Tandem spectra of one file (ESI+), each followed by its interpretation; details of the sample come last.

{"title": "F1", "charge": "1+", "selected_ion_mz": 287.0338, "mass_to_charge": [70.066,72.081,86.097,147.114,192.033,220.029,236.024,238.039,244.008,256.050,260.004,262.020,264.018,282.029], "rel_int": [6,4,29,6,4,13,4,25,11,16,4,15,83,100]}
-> By mass alone: 86.097 C5H12N+, 70.066 C4H8N+. Commonly read as 86.097 (leucine or isoleucine immonium), though other structures fit. Formula: undetermined. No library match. It comes off at 1.5 min.

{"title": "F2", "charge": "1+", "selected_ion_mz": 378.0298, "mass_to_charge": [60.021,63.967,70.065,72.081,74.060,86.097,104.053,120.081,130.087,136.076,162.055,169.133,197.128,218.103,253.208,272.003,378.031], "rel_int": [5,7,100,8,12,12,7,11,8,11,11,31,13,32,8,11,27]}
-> By mass alone: 130.087 C6H12NO2+, 120.081 C8H10N+, 86.097 C5H12N+, 74.060 C3H8NO+, 72.081 C4H10N+, 70.065 C4H8N+. Commonly read as 70.065 (proline immonium), though other structures fit. Formula: undetermined. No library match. It comes off at 1.5 min.

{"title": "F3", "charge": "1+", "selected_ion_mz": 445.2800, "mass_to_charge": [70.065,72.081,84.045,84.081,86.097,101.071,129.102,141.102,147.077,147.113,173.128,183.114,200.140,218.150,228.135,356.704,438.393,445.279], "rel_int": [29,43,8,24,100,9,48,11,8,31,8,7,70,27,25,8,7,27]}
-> By mass alone: 147.113 C6H15N2O2+, 147.077 C5H11N2O3+, 129.102 C6H13N2O+, 101.071 C4H9N2O+, 86.097 C5H12N+, 84.081 C5H10N+, 84.045 C4H6NO+, 72.081 C4H10N+, 70.065 C4H8N+. Commonly read as 86.097 (leucine or isoleucine immonium), 84.081 (lysine or pipecolate immonium), 70.065 (proline immonium), though other structures fit. Formula: undetermined. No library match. It comes off at 1.2 min.

{"title": "F4", "charge": "1+", "selected_ion_mz": 326.0378, "mass_to_charge": [56.050,70.065,72.081,84.081,86.097,110.071,120.081,129.102,136.076,156.077,211.145,213.125,233.036,246.045,260.022,261.032,308.028,326.037], "rel_int": [10,45,15,34,61,15,15,15,15,12,9,15,47,29,12,46,59,100], "ion": ["C3H6N+","C4H8N+","","","","C5H8N3+","C8H10N+","","C8H10NO+ (C3H2N4O2S2 lost)","","","","C9H7N5OS+•","C10H8N5OS+ (CH4O2S lost)","","C10H7N5O2S+•","C11H10N5O2S2+ (H2O lost)","C11H12N5O3S2+ precursor"]}
-> Composition C11H12N5O3S2+; not identified further. It comes off at 1.1 min.

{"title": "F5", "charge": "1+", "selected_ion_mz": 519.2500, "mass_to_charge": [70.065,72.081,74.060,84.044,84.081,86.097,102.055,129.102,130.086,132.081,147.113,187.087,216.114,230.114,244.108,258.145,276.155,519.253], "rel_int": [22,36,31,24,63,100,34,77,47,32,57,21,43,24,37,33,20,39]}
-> By mass alone: 147.113 C6H15N2O2+, 132.081 C9H10N+, 130.086 C6H12NO2+, 102.055 C4H8NO2+, 86.097 C5H12N+, 84.081 C5H10N+, 84.044 C4H6NO+, 74.060 C3H8NO+, 72.081 C4H10N+, 70.065 C4H8N+. Commonly read as 86.097 (leucine or isoleucine immonium), 84.081 (lysine or pipecolate immonium), 84.044 (glutamate or glutamine fragment), though other structures fit. Tentative formulas, best first: C18H39N4O13+ (100% of fragment height). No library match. It comes off at 0.5 min.

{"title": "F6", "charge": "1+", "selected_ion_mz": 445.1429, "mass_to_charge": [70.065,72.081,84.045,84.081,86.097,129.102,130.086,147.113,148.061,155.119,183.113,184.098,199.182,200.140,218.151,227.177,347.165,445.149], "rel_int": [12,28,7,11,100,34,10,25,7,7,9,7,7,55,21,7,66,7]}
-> By mass alone: 155.119 C8H15N2O+, 147.113 C6H15N2O2+, 130.086 C6H12NO2+, 129.102 C6H13N2O+, 86.097 C5H12N+, 84.081 C5H10N+, 84.045 C4H6NO+, 72.081 C4H10N+, 70.065 C4H8N+. Commonly read as 86.097 (leucine or isoleucine immonium), though other structures fit. Formula: undetermined. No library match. It comes off at 1.2 min.

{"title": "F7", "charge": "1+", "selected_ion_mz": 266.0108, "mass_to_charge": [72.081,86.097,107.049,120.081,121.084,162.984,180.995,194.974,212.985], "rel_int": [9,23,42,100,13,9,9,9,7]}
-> By mass alone: 107.049 C7H7O+. Formula: undetermined. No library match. It comes off at 1.4 min.

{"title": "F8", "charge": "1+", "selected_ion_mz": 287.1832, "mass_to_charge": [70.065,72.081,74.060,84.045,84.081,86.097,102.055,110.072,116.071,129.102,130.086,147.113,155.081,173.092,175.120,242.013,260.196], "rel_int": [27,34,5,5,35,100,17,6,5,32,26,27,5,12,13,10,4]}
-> By mass alone: 129.102 C6H13N2O+, 86.097 C5H12N+, 84.081 C5H10N+, 74.060 C3H8NO+, 72.081 C4H10N+, 70.065 C4H8N+. Commonly read as 86.097 (leucine or isoleucine immonium), 84.081 (lysine or pipecolate immonium), 70.065 (proline immonium), though other structures fit. Formula: undetermined. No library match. It comes off at 1.0 min.

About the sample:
Sample origin: Mus musculus
MS platform: Q Exactive
Study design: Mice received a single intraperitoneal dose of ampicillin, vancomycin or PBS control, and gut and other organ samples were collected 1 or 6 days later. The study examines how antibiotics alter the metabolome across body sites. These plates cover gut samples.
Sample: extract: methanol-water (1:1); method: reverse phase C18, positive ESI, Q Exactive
Title: ABX 3D Mouse Plates 1-16
